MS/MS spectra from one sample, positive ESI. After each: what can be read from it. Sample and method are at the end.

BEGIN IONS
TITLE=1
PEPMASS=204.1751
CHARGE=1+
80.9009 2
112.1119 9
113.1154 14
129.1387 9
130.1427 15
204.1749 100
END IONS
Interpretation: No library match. No confident formula. By mass alone: 112.1119 C7H14N+. Observed at 78 s.

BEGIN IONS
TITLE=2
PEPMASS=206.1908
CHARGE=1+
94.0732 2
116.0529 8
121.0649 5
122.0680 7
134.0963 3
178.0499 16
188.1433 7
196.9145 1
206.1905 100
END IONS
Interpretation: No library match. No confident formula. By mass alone: 134.0963 C9H12N+. Observed at 95 s.

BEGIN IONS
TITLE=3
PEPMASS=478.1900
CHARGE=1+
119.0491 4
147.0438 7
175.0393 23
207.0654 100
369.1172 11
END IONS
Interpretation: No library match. Tentative formulas, best first: C24H32NO7S+ (100% of fragment height). If C24H32NO7S+: peaks explained: 369.1172 C21H21O4S+, 207.0654 C11H11O4+, 175.0393 C10H7O3+, 147.0438 C9H7O2+. Observed at 135 s.

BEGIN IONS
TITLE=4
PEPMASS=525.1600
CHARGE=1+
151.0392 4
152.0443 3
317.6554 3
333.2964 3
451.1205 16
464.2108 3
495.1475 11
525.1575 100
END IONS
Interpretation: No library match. Tentative formulas, best first: C22H30NaO13+ (68% of fragment height). Observed at 140 s.

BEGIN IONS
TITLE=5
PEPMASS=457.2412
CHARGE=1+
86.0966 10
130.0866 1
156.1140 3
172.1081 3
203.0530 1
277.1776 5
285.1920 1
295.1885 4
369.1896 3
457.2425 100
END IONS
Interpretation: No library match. Tentative formulas, best first: C19H33N6O7+ (91% of fragment height). Losses from the precursor: C6H10O5 to 295.1885, C6H12O6 to 277.1776. By mass alone: 172.1081 C7H14N3O2+, 130.0866 C6H12NO2+, 86.0966 C5H12N+. Possible markers: 86.0966 (leucine or isoleucine immonium). Observed at 154 s.

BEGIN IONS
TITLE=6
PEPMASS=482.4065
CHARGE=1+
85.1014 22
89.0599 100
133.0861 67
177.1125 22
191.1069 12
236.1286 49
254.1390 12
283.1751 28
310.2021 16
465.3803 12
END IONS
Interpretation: Best ion formula, uncertain: C25H56NO7+. This spectrum alone may not be enough to confirm it. Estimated probability 0.52. Observed at 331 s.
Chance of each structure for C25H52O7 [M+NH4]+: CCCCCCCCCCCCCOCCOCCOCCOCCOCCOCCO 11%; none of these 89%
Peak assignments: m/z 85.1014 C6H13+; m/z 191.1069 C12H15O2+; m/z 283.1751 C12H27O7+ loss of C13H29N; m/z 465.3803 C25H53O7+ loss of NH3

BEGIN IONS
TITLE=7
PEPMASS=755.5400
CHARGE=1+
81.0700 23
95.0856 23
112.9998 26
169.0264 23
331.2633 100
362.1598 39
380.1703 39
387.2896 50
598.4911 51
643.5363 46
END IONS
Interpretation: Best ion formula, uncertain: C42H77NO8P+. The selected precursor is its M+1 isotope peak. Estimated probability 0.55. Observed at 349 s.

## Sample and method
Sample origin: Cucumis melo (melon)
MS platform: Q Exactive
Sample: treatment: Bacillus subtilis 3610 alone; material: leaves; time: 5 days
Project: bacterized leaves
Keywords: Leaves changes after bacterization
